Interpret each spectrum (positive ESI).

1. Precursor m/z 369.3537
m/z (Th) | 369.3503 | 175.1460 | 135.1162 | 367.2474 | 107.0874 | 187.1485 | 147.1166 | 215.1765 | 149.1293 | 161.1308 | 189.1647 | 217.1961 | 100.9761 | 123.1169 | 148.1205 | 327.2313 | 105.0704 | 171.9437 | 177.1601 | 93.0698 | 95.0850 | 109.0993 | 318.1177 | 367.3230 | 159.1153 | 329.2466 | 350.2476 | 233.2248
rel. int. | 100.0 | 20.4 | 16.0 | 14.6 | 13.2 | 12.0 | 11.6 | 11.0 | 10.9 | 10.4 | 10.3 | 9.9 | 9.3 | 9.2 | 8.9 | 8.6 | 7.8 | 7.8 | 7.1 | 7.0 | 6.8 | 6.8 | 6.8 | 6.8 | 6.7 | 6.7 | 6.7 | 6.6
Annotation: Best ion formula, uncertain: C27H45+. It comes off at 11.6 min.

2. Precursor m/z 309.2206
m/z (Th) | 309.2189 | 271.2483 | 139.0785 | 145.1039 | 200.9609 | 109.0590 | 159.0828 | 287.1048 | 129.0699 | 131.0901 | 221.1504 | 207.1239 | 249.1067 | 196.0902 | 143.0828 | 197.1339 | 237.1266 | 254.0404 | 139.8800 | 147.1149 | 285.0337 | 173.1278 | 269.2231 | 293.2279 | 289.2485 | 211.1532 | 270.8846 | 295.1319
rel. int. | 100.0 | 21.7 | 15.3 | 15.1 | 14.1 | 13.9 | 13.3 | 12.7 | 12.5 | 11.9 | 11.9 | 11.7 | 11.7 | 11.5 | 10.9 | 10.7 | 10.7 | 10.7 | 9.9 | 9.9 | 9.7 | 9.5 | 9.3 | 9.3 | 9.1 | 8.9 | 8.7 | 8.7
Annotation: The ion is C20H30NaO+. Another ion of the same compound would help confirm this. It comes off at 11.7 min.

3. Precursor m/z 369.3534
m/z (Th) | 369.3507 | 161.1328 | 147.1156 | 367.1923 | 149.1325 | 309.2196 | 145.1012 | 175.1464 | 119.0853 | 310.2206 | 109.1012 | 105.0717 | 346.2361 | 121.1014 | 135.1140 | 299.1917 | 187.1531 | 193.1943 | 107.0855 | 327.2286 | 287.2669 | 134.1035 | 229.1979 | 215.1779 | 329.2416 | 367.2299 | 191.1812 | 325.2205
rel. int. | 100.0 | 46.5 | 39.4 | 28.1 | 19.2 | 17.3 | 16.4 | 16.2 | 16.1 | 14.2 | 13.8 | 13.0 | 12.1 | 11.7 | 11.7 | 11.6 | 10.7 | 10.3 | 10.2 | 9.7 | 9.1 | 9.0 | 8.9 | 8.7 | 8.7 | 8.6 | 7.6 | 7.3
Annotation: Best ion formula, uncertain: C27H45+. It comes off at 11.7 min.

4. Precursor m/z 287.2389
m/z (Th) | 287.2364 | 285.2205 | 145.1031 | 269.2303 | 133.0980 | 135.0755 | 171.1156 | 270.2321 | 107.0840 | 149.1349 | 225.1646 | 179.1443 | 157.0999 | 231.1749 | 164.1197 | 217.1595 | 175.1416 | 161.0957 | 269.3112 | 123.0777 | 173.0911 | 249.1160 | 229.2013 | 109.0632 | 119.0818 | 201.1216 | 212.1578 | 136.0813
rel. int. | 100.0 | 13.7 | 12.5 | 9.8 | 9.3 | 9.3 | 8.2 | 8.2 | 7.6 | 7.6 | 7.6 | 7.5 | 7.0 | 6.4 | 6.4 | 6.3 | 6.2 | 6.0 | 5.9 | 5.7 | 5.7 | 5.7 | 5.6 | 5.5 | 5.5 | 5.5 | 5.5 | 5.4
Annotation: The ion is C20H31O+. It comes off at 11.7 min.

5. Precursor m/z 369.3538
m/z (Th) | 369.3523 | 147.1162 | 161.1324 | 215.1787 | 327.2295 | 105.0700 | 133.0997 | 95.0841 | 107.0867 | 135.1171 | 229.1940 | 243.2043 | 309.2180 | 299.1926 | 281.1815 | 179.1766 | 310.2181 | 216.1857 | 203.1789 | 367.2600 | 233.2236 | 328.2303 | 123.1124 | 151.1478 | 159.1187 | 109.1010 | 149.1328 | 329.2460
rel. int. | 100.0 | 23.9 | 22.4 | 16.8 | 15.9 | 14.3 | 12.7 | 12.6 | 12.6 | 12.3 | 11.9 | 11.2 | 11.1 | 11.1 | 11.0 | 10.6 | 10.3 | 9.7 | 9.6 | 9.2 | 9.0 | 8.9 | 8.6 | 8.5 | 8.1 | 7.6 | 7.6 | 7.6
label | C27H45+ (precursor) | C11H15+ | C12H17+ | C16H23+ (loss of C11H22) | - | C8H9+ | C10H13+ | C7H11+ | C8H11+ | C10H15+ | C17H25+ (loss of C10H20) | - | - | - | - | - | - | - | C15H23+ (loss of C12H22) | - | C17H29+ (loss of C10H16) | - | - | C11H19+ | - | C8H13+ | C11H17+ | -
Annotation: Best ion formula, uncertain: C27H45+. Confidence 0.86. It comes off at 11.7 min.

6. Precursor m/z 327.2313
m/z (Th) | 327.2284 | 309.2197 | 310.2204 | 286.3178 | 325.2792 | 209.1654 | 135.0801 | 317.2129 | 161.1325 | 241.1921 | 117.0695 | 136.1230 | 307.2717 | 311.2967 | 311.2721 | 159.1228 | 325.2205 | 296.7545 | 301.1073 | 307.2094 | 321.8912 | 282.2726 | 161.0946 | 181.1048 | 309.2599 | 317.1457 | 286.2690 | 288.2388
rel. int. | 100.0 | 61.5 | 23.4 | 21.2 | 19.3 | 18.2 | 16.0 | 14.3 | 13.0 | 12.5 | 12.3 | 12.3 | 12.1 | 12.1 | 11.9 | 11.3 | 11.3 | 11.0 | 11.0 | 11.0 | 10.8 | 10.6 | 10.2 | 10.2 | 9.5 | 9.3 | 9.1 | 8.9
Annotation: The ion is C20H32NaO2+. Another ion of the same compound would help confirm this. It comes off at 11.7 min.

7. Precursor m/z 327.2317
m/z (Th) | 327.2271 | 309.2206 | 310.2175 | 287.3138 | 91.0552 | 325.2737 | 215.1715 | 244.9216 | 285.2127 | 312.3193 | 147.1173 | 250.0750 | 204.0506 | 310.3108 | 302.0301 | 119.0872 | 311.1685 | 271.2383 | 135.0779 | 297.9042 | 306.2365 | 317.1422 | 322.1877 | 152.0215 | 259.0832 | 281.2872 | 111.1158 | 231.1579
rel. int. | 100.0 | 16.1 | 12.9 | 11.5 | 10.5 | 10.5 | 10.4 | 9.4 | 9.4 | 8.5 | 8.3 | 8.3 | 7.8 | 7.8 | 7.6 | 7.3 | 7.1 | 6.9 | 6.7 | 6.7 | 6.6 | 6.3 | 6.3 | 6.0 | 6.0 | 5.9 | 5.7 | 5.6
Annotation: The ion is C20H32NaO2+. Another ion of the same compound would help confirm this. It comes off at 11.8 min.

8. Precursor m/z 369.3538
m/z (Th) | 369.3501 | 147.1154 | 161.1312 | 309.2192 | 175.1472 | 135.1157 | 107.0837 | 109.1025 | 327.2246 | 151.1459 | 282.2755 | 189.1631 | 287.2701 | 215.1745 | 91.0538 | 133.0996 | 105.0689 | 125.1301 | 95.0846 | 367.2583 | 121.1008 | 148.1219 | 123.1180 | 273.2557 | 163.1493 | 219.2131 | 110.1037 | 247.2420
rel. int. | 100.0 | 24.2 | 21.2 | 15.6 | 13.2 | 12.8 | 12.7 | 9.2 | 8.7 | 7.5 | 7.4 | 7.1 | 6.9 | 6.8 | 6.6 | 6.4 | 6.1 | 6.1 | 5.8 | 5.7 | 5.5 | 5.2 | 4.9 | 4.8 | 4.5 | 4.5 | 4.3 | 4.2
label | C27H45+ (precursor) | C11H15+ | C12H17+ | - | C13H19+ (loss of C14H26) | C10H15+ | C8H11+ | C8H13+ | - | C11H19+ | - | C14H21+ (loss of C13H24) | C21H35+ (loss of C6H10) | - | C7H7+ | C10H13+ | C8H9+ | - | C7H11+ | - | C9H13+ | - | C9H15+ | C20H33+ (loss of C7H12) | C12H19+ | - | - | C18H31+ (loss of C9H14)
Annotation: Best ion formula, uncertain: C27H45+. Confidence 0.87. It comes off at 11.8 min.
Possible structures (probability): Cholesterol, CC(C)CCCC(C)C1CCC2C3CC=C4CC(O)CCC4(C)C3CCC12C as [M+H-H2O]+, p=0.10; CC(C)CCCC(C)C1CCC2C3C=CC4=CCCCC4(C)C3CCC12C as [M+H]+, p=0.06; 9,10-seco-5,7,10(19)-cholestatriene, C=C1CCCCC1=CC=C1CCCC2(C)C1CCC2C(C)CCCC(C)C as [M+H]+, p=0.04; Cholesta-3,5-diene, CC(C)CCCC(C)C1CCC2C3CC=C4C=CCCC4(C)C3CCC12C as [M+H]+, p=0.03; other, p=0.77

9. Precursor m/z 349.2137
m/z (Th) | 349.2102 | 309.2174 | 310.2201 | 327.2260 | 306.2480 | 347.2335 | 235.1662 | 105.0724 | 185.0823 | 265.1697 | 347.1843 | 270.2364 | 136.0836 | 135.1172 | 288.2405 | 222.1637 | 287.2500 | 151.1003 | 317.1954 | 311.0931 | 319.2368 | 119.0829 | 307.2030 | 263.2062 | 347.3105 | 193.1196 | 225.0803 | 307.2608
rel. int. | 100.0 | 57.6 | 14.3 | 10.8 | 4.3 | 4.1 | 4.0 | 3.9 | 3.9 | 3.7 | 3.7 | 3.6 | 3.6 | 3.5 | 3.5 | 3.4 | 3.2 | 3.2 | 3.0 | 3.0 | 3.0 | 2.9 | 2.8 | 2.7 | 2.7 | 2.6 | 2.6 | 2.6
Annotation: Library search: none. Tentative formulas, best first: C19H29N2O4+ 0.09. Low-mass fragments fit 135.1172 C10H15+. It comes off at 11.8 min.

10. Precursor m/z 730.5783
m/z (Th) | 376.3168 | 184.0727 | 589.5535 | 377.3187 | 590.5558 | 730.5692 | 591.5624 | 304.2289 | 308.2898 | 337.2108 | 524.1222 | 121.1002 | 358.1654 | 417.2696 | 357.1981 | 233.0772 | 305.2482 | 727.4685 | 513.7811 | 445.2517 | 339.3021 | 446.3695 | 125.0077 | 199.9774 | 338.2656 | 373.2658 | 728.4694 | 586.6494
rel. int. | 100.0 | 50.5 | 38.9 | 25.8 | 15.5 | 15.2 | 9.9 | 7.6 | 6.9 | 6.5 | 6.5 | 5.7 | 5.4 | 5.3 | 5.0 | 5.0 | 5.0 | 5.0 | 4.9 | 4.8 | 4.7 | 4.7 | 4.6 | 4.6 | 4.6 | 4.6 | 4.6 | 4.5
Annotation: Best ion formula, uncertain: C41H81NO7P+. It comes off at 11.9 min.

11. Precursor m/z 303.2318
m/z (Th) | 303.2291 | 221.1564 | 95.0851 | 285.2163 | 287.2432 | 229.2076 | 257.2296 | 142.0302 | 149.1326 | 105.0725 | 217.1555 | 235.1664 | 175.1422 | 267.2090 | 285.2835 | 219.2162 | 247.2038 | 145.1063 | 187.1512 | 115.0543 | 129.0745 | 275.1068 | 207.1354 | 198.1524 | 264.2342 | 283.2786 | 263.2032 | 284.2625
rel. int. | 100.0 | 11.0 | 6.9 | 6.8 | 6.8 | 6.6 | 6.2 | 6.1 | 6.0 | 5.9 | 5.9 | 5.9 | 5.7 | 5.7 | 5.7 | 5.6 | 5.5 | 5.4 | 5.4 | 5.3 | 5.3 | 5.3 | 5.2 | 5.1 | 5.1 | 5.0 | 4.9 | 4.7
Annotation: Best ion formula, uncertain: C20H31O2+. It comes off at 11.9 min.

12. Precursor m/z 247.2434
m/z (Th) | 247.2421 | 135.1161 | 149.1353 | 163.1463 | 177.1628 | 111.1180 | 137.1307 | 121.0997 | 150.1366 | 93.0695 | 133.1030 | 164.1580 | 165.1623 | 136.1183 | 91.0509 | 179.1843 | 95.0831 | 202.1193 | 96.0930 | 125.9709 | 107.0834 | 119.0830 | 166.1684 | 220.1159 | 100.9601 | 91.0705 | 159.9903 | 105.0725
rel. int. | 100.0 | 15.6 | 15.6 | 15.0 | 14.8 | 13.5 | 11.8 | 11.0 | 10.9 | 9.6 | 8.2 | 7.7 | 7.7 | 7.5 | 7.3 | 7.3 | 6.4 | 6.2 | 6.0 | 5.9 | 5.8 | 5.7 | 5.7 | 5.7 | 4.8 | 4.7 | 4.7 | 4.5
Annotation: Best ion formula, uncertain: C18H31+. It comes off at 11.9 min.

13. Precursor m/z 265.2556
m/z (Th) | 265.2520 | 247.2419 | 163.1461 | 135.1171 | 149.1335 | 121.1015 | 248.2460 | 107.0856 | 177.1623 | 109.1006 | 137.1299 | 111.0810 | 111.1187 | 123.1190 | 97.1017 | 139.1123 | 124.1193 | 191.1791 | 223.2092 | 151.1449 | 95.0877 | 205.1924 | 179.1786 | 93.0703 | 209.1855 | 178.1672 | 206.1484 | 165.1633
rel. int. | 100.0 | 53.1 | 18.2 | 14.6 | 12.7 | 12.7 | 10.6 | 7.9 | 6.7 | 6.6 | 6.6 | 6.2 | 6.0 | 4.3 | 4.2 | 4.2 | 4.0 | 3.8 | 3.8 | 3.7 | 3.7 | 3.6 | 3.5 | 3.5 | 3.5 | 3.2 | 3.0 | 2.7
label | C18H33O+ (precursor) | C18H31+ (loss of H2O) | C12H19+ (loss of C6H14O) | C10H15+ (loss of C8H18O) | C11H17+ (loss of C7H16O) | C9H13+ (loss of C9H20O) | - | C8H11+ (loss of C10H22O) | C13H21+ (loss of C5H12O) | C8H13+ (loss of C10H20O) | - | C7H11O+ (loss of C11H22) | - | - | C7H13+ (loss of C11H20O) | C9H15O+ (loss of C9H18) | - | C14H23+ (loss of C4H10O) | - | - | - | C15H25+ (loss of C3H8O) | C13H23+ (loss of C5H10O) | C7H9+ (loss of C11H24O) | - | - | - | C12H21+ (loss of C6H12O)
Annotation: The ion is C18H33O+. Class: Fatty Acyls. Confidence 1.00. It comes off at 11.9 min.

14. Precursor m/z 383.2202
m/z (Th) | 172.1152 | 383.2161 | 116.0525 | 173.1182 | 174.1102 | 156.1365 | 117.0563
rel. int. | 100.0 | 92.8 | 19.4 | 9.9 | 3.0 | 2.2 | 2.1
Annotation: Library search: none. Tentative formulas, best first: C20H35N2OS2+ 0.14. It comes off at 12.2 min.

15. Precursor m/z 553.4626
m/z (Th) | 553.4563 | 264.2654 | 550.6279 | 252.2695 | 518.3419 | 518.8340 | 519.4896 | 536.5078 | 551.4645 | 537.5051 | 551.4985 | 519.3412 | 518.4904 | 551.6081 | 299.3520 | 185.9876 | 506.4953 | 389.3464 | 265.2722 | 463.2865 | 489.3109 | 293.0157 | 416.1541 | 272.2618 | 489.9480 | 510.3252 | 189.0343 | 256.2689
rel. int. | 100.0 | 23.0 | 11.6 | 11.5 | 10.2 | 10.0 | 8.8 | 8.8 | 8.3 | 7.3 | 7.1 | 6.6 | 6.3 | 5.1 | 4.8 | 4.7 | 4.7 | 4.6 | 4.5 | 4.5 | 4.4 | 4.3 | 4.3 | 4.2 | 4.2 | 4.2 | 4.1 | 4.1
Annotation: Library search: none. Formula: undetermined. It comes off at 12.3 min.

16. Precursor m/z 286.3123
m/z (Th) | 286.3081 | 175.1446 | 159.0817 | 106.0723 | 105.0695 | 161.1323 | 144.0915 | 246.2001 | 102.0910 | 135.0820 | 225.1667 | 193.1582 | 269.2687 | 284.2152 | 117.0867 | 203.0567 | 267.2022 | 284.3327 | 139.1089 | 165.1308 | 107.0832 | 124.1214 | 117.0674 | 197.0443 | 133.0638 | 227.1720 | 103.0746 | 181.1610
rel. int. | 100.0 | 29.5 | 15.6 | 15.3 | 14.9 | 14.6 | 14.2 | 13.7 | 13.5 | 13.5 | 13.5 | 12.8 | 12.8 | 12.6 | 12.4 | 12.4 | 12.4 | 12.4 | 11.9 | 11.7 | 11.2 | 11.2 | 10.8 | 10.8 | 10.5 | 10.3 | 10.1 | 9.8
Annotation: Best ion formula, uncertain: C18H40NO+. This scan alone may not settle the call. Much of the strong signal is not assigned to this ion. It comes off at 12.3 min.

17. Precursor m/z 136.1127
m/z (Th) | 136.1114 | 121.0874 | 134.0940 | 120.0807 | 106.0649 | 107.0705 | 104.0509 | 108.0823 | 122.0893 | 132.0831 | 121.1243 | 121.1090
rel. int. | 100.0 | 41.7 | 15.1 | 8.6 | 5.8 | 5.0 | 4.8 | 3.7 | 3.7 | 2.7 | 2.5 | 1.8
label | C9H14N+ (precursor) | - | - | C8H10N+ (loss of CH4) | C7H8N+ (loss of C2H6) | - | - | C7H10N+ (loss of C2H4) | - | - | - | -
Annotation: The ion is C9H14N+. This scan alone may not settle the call. Confidence 0.90. It comes off at 12.5 min.

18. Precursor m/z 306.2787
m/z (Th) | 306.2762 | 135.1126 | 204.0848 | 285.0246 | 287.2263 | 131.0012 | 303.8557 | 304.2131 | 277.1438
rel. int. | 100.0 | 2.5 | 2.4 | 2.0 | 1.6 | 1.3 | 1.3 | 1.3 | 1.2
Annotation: Best ion formula, uncertain: C18H37NNaO+. Another ion of the same compound would help confirm this. It comes off at 12.6 min.

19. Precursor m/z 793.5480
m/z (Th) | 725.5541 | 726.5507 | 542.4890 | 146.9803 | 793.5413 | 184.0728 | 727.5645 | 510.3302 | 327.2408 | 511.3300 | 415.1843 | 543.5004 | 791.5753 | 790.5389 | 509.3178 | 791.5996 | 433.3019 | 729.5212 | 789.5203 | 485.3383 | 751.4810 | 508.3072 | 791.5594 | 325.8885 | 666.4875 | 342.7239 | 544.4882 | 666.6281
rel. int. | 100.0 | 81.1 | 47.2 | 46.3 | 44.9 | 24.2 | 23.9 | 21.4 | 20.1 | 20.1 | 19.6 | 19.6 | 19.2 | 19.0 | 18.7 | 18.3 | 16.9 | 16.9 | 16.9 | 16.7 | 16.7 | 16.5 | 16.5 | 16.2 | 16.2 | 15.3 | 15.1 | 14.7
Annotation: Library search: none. Formula: undetermined. Mass differences fit CH2O2 + H2O to 729.5212. It comes off at 12.6 min.

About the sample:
Source given for the study: mixed oral bacterial isolates
Mass spectrometer: maXis
This injection: material: biofilm extract
Project: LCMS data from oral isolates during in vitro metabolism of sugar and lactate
